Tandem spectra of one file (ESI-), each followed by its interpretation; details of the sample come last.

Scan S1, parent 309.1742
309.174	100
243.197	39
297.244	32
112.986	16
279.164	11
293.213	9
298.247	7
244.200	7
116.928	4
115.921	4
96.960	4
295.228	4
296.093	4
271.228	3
Ion formula C14H29O5S-; adduct and structure open. A better scan would help confirm this.

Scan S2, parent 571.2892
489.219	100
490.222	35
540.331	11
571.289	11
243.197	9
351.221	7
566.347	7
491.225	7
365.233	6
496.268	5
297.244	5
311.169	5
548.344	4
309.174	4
Ion formula C25H48O12P-; adduct and structure open. A better scan would help confirm this. Much of the strong signal is not assigned to this ion.

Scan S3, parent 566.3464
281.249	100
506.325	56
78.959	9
C27H53NO9P-; most likely C26H52NO7P as [M+HCOO]-. No structure assigned. Class: Glycerophospholipids. Estimated probability 0.99.
Annotated peaks: 78.959: O3P- | 281.249: C18H33O2- | 506.325: C25H49NO7P- (loss of C2H4O2)
